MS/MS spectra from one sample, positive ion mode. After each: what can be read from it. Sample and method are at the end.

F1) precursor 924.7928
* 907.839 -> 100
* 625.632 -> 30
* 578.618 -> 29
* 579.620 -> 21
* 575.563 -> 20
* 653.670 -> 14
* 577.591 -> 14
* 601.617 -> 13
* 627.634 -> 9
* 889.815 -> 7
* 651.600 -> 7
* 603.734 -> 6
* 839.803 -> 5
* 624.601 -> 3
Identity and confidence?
Best ion formula, uncertain: C59H104NO6+. What was isolated is the M+2 isotope of that ion. RT = 70.4 min

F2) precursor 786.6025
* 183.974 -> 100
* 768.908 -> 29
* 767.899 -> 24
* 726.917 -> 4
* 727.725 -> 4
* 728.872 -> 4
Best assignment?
Best ion formula, uncertain: C44H85NO8P+. Much of the strong signal is not assigned to this ion. RT = 71.3 min

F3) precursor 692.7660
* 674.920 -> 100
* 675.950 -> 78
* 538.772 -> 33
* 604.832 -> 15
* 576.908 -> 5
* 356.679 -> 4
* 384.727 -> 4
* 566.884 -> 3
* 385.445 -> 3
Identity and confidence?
Reads as inorganic or metal-containing ion. Estimated probability 0.65. RT = 77.4 min

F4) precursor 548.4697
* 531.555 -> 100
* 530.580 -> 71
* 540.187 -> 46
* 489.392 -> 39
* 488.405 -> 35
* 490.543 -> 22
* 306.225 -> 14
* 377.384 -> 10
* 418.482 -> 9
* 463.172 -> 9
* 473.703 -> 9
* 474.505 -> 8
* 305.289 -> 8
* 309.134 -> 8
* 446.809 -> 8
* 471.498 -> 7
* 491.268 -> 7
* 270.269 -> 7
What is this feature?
Best ion formula, uncertain: C34H62NO4+. A better scan would help confirm this. Much of the strong signal is not assigned to this ion. RT = 79.5 min

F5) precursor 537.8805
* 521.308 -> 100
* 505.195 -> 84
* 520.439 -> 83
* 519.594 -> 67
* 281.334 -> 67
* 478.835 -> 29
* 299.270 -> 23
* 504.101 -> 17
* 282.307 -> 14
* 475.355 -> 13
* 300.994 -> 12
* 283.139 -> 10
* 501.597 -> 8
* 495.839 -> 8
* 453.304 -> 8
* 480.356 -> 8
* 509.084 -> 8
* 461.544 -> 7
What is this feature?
Reads as inorganic or metal-containing ion. A better scan would help confirm this. Estimated probability 0.78. RT = 82.0 min

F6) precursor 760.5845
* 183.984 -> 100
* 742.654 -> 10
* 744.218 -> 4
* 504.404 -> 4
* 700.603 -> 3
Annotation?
Best ion formula, uncertain: C42H83NO8P+. A better scan would help confirm this. Much of the strong signal is not assigned to this ion. RT = 82.9 min

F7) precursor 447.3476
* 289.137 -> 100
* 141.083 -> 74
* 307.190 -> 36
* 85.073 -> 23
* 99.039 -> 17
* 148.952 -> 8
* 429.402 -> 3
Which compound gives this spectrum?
Best ion formula, uncertain: C28H47O4+. Much of the strong signal is not assigned to this ion. RT = 83.5 min

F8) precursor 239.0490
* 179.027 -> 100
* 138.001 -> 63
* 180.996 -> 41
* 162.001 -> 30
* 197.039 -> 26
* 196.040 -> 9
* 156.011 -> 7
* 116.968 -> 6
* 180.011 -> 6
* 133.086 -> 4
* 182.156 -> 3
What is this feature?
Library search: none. Ranked ion formulas (unconfirmed): C10H11N2O3S+ (score 0.83, explains 66%). If right, neutral C10H10N2O3S, [M+H]+. If C10H11N2O3S+: assigned ions: 197.039 C8H9N2O2S+, 180.996 C8H5O3S+, 180.011 C8H6NO2S+, 179.027 C8H7N2OS+, 156.011 C6H6NO2S+, 138.001 C6H4NOS+. Precursor loses C2H2O to 197.039, C2H4O2 to 179.027. RT = 84.4 min

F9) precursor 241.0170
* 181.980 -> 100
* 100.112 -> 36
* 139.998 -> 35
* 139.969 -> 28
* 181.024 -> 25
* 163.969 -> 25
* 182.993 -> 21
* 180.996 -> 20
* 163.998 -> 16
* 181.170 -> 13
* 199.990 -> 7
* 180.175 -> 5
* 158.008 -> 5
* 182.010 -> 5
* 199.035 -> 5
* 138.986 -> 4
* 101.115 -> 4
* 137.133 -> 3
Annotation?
Likely calcium adduct ion: CaC4H13N2O5S+. Estimated probability 0.69. RT = 85.1 min

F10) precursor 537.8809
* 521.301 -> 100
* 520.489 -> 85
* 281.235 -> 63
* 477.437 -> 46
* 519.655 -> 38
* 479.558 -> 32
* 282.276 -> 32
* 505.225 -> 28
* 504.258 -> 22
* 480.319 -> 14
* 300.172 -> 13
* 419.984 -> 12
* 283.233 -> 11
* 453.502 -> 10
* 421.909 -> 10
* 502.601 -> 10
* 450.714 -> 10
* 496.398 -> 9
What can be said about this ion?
Reads as inorganic or metal-containing ion. A better scan would help confirm this. Estimated probability 0.78. RT = 86.0 min

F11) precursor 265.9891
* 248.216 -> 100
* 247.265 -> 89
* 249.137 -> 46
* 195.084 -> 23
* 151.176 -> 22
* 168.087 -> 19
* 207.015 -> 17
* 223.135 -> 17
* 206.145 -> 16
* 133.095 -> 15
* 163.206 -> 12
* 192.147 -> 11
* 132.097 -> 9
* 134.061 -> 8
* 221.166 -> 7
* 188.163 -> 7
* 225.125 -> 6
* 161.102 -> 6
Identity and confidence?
Reads as inorganic or metal-containing ion. A better scan would help confirm this. Estimated probability 0.78. RT = 86.1 min

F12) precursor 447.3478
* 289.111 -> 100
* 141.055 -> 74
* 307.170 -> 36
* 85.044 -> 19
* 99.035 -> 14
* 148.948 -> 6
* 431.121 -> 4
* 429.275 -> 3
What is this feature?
Best ion formula, uncertain: C28H47O4+. A better scan would help confirm this. Much of the strong signal is not assigned to this ion. RT = 87.7 min

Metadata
Organism or sample type: Homo sapiens
Instrument: LTQ Orbitrap Velos
Sample: material: primary lung fibroblasts; time: 12 h; method: lipidomics LC-MS/MS, positive mode, HSS T3, LTQ Orbitrap Velos; treatment: mock infection (no virus)
Dataset: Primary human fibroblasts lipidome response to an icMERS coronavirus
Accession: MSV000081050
